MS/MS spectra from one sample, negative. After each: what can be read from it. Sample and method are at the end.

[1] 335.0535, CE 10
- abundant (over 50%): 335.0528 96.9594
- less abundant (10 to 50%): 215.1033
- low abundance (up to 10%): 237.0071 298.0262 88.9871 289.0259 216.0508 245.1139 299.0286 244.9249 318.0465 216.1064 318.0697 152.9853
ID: Ranked ion formulas (unconfirmed): C11H15N2O8S- (76% of fragment height). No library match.

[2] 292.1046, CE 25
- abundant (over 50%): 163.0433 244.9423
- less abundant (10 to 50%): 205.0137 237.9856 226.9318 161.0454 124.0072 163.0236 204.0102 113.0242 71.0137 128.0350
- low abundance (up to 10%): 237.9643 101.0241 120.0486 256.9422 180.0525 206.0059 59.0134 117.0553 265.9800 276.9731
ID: Ion formula probably C11H18NO8-. Some main peaks are unassigned, so the spectrum may be mixed.

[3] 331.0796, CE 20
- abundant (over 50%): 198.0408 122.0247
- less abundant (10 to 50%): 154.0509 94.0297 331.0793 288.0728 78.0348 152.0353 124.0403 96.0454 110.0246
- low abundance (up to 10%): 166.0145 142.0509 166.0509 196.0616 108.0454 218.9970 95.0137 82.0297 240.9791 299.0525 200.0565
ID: Precursor loses HNCO to 288.0728. Ranked ion formulas (unconfirmed): C12H15N2O9- (95% of fragment height); C13H19N2O4S2- (95% of fragment height). If right, neutral C12H16N2O9, [M-H]-. Assuming C12H15N2O9-: fragment formulas: 288.0728 C11H14NO8-, 198.0408 C8H8NO5-, 196.0616 C9H10NO4-, 166.0509 C8H8NO3-, 166.0145 C7H4NO4-, 154.0509 C7H8NO3-, 152.0353 C7H6NO3-, 142.0509 C6H8NO3-, 124.0403 C6H6NO2-, 122.0247 C6H4NO2-, 110.0246 C5H4NO2-, 108.0454 C6H6NO-, 96.0454 C5H6NO-, 95.0137 C5H3O2-, 94.0297 C5H4NO-, 78.0348 C5H4N-. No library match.

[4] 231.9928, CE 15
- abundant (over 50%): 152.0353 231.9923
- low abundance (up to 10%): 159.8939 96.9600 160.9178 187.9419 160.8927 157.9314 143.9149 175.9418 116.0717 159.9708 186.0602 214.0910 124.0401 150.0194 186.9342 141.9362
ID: Precursor loses SO3 to 152.0353. Ranked ion formulas (unconfirmed): C7H6NO6S- (56% of fragment height). If right, neutral C7H7NO6S, [M-H]-. Assuming C7H6NO6S-: main product ions: 152.0353 C7H6NO3-, 96.9600 HO4S-. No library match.

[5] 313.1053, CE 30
- abundant (over 50%): 137.0720 [C7H9N2O-] 135.0312 121.0407 [C6H5N2O-] 59.0137 [C2H3O2-] 313.1046 [C13H17N2O7- (precursor)]
- less abundant (10 to 50%): 163.0513 [C8H7N2O2-] 122.0611 [C7H8NO-] 137.0356 [C6H5N2O2-] 151.0513 [C7H7N2O2-] 205.0620 [C10H9N2O3-] 110.9699 161.0721 [C9H9N2O-] 181.0620 [C8H9N2O3-] 136.0768 [C8H10NO-] 179.0827 [C9H11N2O2-] 78.9590 137.0245 [C7H5O3-] 223.0727 [C10H11N2O4- (loss of C3H6O3)]
- low abundance (up to 10%): 180.0528 88.9879 [C2HO4-] 255.0279 85.0406 [C3H5N2O-]
ID: Ion formula probably C13H17N2O7-.
Candidates for C13H18N2O7 [M-H]-, with the chance of each: 2-(4-ethoxy-2-nitroanilino)oxane-3,4,5-triol, CCOc1ccc(NC2OCC(O)C(O)C2O)c([N+](=O)[O-])c1: 0.10; something else: 0.90

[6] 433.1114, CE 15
- abundant (over 50%): 433.1103 [C16H21N2O12- (precursor)]
- low abundance (up to 10%): 125.0356 [C5H5N2O2-] 307.0674 [C11H15O10-]
ID: Ion formula C16H21N2O12-; adduct and structure open. A better scan would help confirm this.

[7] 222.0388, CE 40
- abundant (over 50%): 160.0403 100.0039 [C3H2NO3-]
- less abundant (10 to 50%): 83.0501 [C5H7O-] 151.0096 162.0196 125.0198 150.0559 132.0439 [C6H7NNaO- (loss of C2H2O4)] 110.0610 [C6H8NO-] 134.0609 178.0485 [C7H9NNaO3- (loss of CO2)] 91.0187 108.0454 [C6H6NO-] 176.0332 [C7H7NNaO3- (loss of CH2O2)] 81.0345 [C5H5O-]
- low abundance (up to 10%): 136.0766 139.0374 [C5H8NaO3- (loss of C3HNO2)] 81.9530 149.9532 134.0245 [C7H4NO2- (loss of CH5NaO3)] 204.0278 [C8H7NNaO4- (loss of H2O)] 140.0432
ID: Ion formula probably C8H9NNaO5-. This ion alone may not settle the call.

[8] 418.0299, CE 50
- abundant (over 50%): 96.9591 [HO4S-]
- less abundant (10 to 50%): 110.0237 [C5H4NO2-]
- low abundance (up to 10%): 128.0343 111.0078 111.0190 79.9563 86.0237 172.0606
ID: C11H16NO14S-; most likely C11H17NO14S as [M-H]-. No structure assigned. Class: Carboxylic acids and derivatives.
Candidates for C11H17NO14S [M-H]-, with the chance of each: O=C(O)CCC(NC(=O)C(O)C(OS(=O)(=O)O)C(O)C(O)C(=O)O)C(=O)O (in silico): 0.08; O=C(O)CCC(NC(=O)C(O)C(O)C(OS(=O)(=O)O)C(O)C(=O)O)C(=O)O (in silico): 0.06; O=C(O)CCC(NC(=O)C(OS(=O)(=O)O)C(O)C(O)C(O)C(=O)O)C(=O)O (in silico): 0.04; something else: 0.82

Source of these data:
Species named by the depositors: Homo sapiens
Title: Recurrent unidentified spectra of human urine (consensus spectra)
